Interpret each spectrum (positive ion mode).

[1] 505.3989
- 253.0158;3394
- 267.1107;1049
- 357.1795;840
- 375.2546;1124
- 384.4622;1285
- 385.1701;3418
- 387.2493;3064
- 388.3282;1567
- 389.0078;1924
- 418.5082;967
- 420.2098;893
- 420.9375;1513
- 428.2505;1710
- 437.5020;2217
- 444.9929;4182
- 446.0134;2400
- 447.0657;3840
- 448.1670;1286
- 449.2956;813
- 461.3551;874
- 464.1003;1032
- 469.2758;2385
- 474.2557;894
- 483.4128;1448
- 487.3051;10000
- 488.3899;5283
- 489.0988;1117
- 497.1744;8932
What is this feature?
Ion formula probably C30H53N2O4+. A better scan would help confirm this. Retention 33.9 min.

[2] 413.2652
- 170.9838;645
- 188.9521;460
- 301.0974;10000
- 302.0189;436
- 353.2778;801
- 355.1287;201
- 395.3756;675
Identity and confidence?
Ion formula probably C24H38NaO4+. This ion alone may not settle the call. Retention 32.7 min.

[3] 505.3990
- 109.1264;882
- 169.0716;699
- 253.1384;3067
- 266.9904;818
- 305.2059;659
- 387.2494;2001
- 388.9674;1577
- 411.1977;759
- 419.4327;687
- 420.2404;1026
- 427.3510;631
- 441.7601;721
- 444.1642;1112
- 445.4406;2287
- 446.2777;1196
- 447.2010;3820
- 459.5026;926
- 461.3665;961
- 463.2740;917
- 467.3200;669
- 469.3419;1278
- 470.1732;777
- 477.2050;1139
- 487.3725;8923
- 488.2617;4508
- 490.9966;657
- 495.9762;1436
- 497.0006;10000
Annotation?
Ion formula probably C30H53N2O4+. A better scan would help confirm this. Some main peaks are unassigned, so the spectrum may be mixed. Retention 33.7 min.

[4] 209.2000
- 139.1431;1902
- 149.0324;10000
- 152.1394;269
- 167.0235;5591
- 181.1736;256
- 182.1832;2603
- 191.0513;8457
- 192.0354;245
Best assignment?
Reads as siloxane background ion. A better scan would help confirm this. Retention 32.7 min.

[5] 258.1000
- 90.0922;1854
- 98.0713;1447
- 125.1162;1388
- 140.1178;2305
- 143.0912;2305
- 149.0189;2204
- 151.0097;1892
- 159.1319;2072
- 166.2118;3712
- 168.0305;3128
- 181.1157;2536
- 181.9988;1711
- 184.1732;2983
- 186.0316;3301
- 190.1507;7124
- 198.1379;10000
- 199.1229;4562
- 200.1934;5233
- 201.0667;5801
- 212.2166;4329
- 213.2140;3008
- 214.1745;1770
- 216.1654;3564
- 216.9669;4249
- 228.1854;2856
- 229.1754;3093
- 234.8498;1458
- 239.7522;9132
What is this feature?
Fragments with one fitting formula: 140.1178 C7H14N3+, 98.0713 C4H8N3+. Retention 33.4 min.

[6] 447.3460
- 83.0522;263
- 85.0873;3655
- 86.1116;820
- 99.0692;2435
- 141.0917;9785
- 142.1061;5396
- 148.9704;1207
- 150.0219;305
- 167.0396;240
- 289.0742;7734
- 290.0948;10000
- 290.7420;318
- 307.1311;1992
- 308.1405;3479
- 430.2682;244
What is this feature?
Ion formula probably C28H47O4+. A better scan would help confirm this. Some main peaks are unassigned, so the spectrum may be mixed. Retention 32.8 min.

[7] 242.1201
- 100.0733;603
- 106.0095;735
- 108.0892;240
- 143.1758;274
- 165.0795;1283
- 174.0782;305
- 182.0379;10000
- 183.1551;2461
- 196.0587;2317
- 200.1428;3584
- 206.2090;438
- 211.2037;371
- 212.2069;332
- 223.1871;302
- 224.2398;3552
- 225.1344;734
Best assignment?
Ion formula probably C12H20NO2S+. A better scan would help confirm this. Some main peaks are unassigned, so the spectrum may be mixed. Retention 33.4 min.

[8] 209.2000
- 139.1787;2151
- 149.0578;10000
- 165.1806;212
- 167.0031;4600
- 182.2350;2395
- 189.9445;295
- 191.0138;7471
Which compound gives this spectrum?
Reads as siloxane background ion. A better scan would help confirm this. Retention 33.5 min.

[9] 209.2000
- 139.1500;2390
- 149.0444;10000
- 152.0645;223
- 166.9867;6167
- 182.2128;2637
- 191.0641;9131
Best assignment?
Reads as siloxane background ion. Retention 33.2 min.

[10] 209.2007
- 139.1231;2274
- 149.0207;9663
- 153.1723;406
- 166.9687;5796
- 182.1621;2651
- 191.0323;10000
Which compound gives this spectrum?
Ion formula C13H25N2+; adduct and structure open. A better scan would help confirm this. Some main peaks are unassigned, so the spectrum may be mixed. Retention 32.9 min.

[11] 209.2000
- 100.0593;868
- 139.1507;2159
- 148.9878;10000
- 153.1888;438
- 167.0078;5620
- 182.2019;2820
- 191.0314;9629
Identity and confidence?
Ion formula probably C13H25N2+. A better scan would help confirm this. Some main peaks are unassigned, so the spectrum may be mixed. Retention 33.0 min.

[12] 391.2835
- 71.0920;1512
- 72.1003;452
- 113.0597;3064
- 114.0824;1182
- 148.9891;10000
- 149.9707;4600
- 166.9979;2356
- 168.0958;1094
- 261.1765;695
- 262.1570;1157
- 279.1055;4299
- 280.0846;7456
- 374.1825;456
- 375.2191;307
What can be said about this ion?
Ion C24H39O4+, likely [M+H]+ of C24H38O4; structure open. Some main peaks are unassigned, so the spectrum may be mixed. Retention 32.8 min.

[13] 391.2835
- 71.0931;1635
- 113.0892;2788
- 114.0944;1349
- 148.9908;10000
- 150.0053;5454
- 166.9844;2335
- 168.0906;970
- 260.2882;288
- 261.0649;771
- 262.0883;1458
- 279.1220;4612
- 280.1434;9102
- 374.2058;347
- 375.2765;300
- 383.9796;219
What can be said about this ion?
Ion formula probably C24H39O4+. A better scan would help confirm this. Some main peaks are unassigned, so the spectrum may be mixed. Retention 33.2 min.

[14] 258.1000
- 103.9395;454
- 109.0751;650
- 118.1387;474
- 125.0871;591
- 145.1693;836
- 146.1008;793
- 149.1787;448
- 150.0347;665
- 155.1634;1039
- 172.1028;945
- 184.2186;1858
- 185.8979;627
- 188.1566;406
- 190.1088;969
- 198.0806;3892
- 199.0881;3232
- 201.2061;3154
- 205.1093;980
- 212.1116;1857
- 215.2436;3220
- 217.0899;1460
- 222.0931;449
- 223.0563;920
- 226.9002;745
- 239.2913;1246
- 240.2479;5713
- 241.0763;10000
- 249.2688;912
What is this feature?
Neutral losses: C2H4O2 to 198.0806. Retention 32.5 min.

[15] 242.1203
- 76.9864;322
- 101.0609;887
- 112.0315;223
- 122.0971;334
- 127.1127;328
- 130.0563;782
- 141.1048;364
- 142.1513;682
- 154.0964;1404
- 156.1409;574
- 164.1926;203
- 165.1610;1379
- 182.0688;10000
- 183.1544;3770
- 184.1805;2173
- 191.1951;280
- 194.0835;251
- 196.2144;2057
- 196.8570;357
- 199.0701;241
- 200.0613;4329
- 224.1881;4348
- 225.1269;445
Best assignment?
Ion formula probably C12H20NO2S+. A better scan would help confirm this. Some main peaks are unassigned, so the spectrum may be mixed. Retention 33.6 min.

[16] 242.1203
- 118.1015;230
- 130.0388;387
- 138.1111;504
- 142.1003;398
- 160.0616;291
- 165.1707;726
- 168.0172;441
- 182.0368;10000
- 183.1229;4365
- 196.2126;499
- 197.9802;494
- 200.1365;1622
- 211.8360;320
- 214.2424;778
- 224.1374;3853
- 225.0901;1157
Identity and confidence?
Ion formula probably C12H20NO2S+. A better scan would help confirm this. Some main peaks are unassigned, so the spectrum may be mixed. Retention 33.3 min.

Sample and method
MS platform: LTQ Velos ETD
Run type: pooled QC
Method: lipidomics LC-MS/MS positive mode
Study: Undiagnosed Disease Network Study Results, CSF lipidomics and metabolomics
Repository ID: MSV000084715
